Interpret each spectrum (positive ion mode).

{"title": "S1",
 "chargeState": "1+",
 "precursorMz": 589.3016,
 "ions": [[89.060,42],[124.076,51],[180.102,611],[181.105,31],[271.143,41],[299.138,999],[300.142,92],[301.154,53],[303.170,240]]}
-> Tentatively C=CC1=C(C)C(Cc2[nH]c(Cc3[nH]c(C=C4NC(=O)C(C)=C4CC)c(C)c3CCC(=O)O)c(CCC(=O)O)c2C)NC1=O or a related isomer (C33H40N4O6, [M+H]+). Likely class: Tetrapyrroles and derivatives. Observed at 6.3 min.
Peak assignments: m/z 124.076 C7H10NO+; m/z 180.102 C10H14NO2+; m/z 271.143 C16H19N2O2+; m/z 299.138 C17H19N2O3+; m/z 301.154 C17H21N2O3+; m/z 303.170 C17H23N2O3+

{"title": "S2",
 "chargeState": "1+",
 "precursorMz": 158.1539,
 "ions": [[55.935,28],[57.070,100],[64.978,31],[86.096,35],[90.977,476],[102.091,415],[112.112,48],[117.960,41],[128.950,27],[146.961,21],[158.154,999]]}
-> Ion C9H20NO+, likely [M+H]+ of C9H19NO; structure open. Observed at 6.5 min.
Peak assignments: m/z 57.070 C4H9+; m/z 86.096 C5H12N+ (loss of C4H8O); m/z 102.091 C5H12NO+ (loss of C4H8); m/z 112.112 C7H14N+ (loss of C2H6O); m/z 158.154 C9H20NO+ precursor

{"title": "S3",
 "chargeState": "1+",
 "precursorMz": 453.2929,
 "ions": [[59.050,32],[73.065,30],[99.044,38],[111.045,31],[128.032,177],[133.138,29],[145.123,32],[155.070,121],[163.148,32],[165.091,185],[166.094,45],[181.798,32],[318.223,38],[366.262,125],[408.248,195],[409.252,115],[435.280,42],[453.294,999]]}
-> Ion C22H42N2NaO6+, likely [M+Na]+ of C22H42N2O6; structure open. This scan alone may not settle the call. Observed at 6.2 min.
Peak assignments: m/z 59.050 C3H7O+; m/z 73.065 C4H9O+; m/z 99.044 C5H7O2+; m/z 111.045 C6H7O2+; m/z 128.032 C3H7NNaO3+; m/z 145.123 C8H17O2+; m/z 155.070 C8H11O3+; m/z 163.148 C12H19+; m/z 165.091 C10H13O2+; m/z 366.262 C19H37NNaO4+ (loss of C3H5NO2); m/z 453.294 C22H42N2NaO6+ precursor
Structure candidates for C22H42N2O6 [M+Na]+, most likely first: N-3-hydroxy-13-methyl-hexadecanoyl glycyl-serine, CC(C)CCCCCCCCCCCC(O)CC(=O)NCC(=O)NC(CO)C(=O)O 30%; CCCCCCCCCCCCCCC(O)CC(=O)NCC(=O)NC(CO)C(=O)O (in silico) 4%; none of these 66%

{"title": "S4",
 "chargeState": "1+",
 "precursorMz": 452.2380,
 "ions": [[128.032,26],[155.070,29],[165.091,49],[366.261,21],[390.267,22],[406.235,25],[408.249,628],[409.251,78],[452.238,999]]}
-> Losses from the precursor: CO2 to 408.249. Ranked ion formulas (unconfirmed): C18H40NNaO8P+, score 0.72; C22H34N3O7+, score 0.28. Top candidate: [M+Na]+ of C18H40NO8P. If C18H40NNaO8P+: fragment formulas: 408.249 C17H40NNaO6P+, 165.091 C10H13O2+, 155.070 C8H11O3+, 128.032 C3H7NNaO3+. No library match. Observed at 6.2 min.

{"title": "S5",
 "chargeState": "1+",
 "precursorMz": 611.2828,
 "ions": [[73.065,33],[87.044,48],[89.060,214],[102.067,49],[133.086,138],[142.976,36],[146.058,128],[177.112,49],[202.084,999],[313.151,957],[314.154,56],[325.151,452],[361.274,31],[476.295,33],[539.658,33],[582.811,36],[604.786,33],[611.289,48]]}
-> Ion C33H40N4NaO6+, likely [M+Na]+ of C33H40N4O6; structure open. Observed at 6.4 min.
Peak assignments: m/z 87.044 C4H7O2+; m/z 146.058 C7H9NNaO+; m/z 202.084 C10H13NNaO2+; m/z 611.289 C33H40N4NaO6+ precursor

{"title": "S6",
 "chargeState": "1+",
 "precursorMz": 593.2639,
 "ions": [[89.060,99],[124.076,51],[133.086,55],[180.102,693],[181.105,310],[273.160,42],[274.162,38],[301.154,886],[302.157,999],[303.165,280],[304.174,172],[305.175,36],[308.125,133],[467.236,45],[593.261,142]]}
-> Ion formula probably C34H38N2NaO6+. Observed at 6.4 min.
Peak assignments: m/z 124.076 C7H10NO+; m/z 180.102 C10H14NO2+; m/z 273.160 C16H21N2O2+; m/z 301.154 C17H21N2O3+; m/z 302.157 C12H25NNaO6+; m/z 304.174 C12H27NNaO6+; m/z 308.125 C17H19NNaO3+; m/z 467.236 C33H32NaO+; m/z 593.261 C34H38N2NaO6+ precursor
Structure candidates, most likely first: Piperine, O=C(C=CC=Cc1ccc2c(c1)OCO2)N1CCCCC1 as [2M+Na]+ 18%; Pipercyclobutanamide A(rel), O=C(C=CC1C(C=Cc2ccc3c(c2)OCO3)C(C(=O)N2CCCCC2)C1c1ccc2c(c1)OCO2)N1CCCCC1 as [M+Na]+ 3%; none of these 79%

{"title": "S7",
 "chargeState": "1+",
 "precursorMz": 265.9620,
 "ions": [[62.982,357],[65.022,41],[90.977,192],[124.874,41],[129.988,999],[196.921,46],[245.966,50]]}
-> Reads as inorganic or metal-containing ion. Observed at 6.4 min.

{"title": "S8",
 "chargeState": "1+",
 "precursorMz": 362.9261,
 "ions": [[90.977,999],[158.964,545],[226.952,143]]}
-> Reads as salt cluster ion (C5H5O10Na6+). Observed at 6.4 min.

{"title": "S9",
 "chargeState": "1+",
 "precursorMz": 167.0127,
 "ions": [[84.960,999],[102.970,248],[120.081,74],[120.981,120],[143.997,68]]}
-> Reads as inorganic or metal-containing ion. Observed at 6.4 min.

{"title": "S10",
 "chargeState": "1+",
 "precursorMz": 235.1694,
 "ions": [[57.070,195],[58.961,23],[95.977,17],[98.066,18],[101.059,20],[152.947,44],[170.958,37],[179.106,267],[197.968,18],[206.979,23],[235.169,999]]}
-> Likely 3,5-Ditert-butyl-4-hydroxybenzaldehyde, CC(C)(C)c1cc(C=O)cc(C(C)(C)C)c1O (C15H22O2, [M+H]+). This scan alone may not settle the call. Observed at 6.2 min.
Peak assignments: m/z 57.070 C4H9+ (piece *C(C)(C)C); m/z 101.059 C5H9O2+; m/z 179.106 C11H15O2+ (piece *c1cc(C=O)cc(C(C)(C)C)c1O); m/z 235.169 C15H23O2+ precursor
Structure candidates for C15H22O2 [M+H]+, most likely first: 3,5-Ditert-butyl-4-hydroxybenzaldehyde, CC(C)(C)c1cc(C=O)cc(C(C)(C)C)c1O 82%; 3,5-Di-tert-butylsalicylaldehyde, CC(C)(C)c1cc(C=O)c(O)c(C(C)(C)C)c1 6%; none of these 12%

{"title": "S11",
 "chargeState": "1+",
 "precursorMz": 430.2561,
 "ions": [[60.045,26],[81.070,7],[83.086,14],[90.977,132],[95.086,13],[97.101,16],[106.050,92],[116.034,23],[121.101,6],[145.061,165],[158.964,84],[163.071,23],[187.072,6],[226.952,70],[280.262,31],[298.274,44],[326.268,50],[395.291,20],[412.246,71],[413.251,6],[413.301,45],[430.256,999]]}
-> Composition C23H37NNaO5+; not identified further. Another ion of the same compound would help confirm this. Observed at 6.2 min.

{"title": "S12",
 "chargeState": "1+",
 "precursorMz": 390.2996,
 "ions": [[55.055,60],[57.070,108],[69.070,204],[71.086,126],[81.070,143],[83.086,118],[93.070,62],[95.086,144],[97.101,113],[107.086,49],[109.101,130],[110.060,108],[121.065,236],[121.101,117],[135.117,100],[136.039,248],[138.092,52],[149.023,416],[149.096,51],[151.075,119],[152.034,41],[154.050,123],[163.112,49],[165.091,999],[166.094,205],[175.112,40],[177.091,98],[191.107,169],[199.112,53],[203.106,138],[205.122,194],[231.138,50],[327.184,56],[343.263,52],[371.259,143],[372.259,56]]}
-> Ion C24H40NO3+, likely [M+H]+ of C24H39NO3; structure open. Observed at 6.3 min.
Peak assignments: m/z 55.055 C4H7+; m/z 57.070 C4H9+; m/z 69.070 C5H9+; m/z 71.086 C5H11+; m/z 81.070 C6H9+; m/z 83.086 C6H11+; m/z 93.070 C7H9+; m/z 95.086 C7H11+; m/z 97.101 C7H13+; m/z 107.086 C8H11+; m/z 109.101 C8H13+; m/z 110.060 C6H8NO+; m/z 121.065 C8H9O+; m/z 121.101 C9H13+; m/z 135.117 C10H15+; m/z 136.039 C7H6NO2+; m/z 138.092 C8H12NO+; m/z 149.023 C8H5O3+; m/z 149.096 C10H13O+; m/z 151.075 C9H11O2+; m/z 152.034 C7H6NO3+; m/z 154.050 C7H8NO3+; m/z 163.112 C11H15O+; m/z 165.091 C10H13O2+; m/z 175.112 C12H15O+; m/z 177.091 C11H13O2+; m/z 191.107 C12H15O2+; m/z 199.112 C14H15O+; m/z 203.106 C13H15O2+; m/z 205.122 C13H17O2+; m/z 231.138 C15H19O2+; m/z 343.263 C23H35O2+ (loss of CH5NO)
Structure candidates for C24H39NO3 [M+H]+, most likely first: Cc1c(C)c2c(c(C)c1O)CCC(C)(CCCC(C)CCCC(C)C(N)=O)O2 (in silico) 11%; none of these 89%

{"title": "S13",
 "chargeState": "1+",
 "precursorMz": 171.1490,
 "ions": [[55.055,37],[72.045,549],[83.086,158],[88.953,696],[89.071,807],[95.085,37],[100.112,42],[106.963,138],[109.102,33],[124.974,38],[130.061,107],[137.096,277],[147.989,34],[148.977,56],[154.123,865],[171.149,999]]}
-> [M+H]+ of C9H18N2O; best candidate, uncertain: 3-Cyclohexyl-1,1-dimethylurea, CN(C)C(=O)NC1CCCCC1. Observed at 6.5 min.
Peak assignments: m/z 55.055 C4H7+; m/z 72.045 C3H6NO+ (loss of C6H13N); m/z 83.086 C6H11+ (loss of C3H8N2O); m/z 89.071 C3H9N2O+ (loss of C6H10); m/z 95.085 C7H11+ (loss of C2H8N2O); m/z 100.112 C6H14N+ (loss of C3H5NO); m/z 154.123 C9H16NO+ (loss of NH3); m/z 171.149 C9H19N2O+ precursor
Structure candidates for C9H18N2O [M+H]+, most likely first: 3-Cyclohexyl-1,1-dimethylurea, CN(C)C(=O)NC1CCCCC1 70%; none of these 30%

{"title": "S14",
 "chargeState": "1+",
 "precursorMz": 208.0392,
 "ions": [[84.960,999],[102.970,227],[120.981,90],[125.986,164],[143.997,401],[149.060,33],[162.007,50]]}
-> Reads as calcium adduct ion (CaC7H10N3O2+). Observed at 6.6 min.

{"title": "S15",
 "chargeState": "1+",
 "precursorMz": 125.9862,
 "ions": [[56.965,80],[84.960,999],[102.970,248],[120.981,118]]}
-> Reads as calcium adduct ion (CaC3H4NO2+). Observed at 6.4 min.

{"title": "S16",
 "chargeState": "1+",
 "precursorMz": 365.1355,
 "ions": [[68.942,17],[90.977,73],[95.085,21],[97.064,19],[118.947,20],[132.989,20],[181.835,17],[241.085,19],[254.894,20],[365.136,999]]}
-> Ion formula probably C20H22NaO5+. This scan alone may not settle the call. Observed at 6.4 min.

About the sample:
Organism or sample type: Homo sapiens
MS platform: Q Exactive
Preparation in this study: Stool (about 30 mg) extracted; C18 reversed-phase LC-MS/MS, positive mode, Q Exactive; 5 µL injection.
Sample: clinical group: inflammatory bowel disease; material: feces; method: C18 reversed-phase, positive mode, Q Exactive
Title: SEED - Hyperbaric
Tags: stool
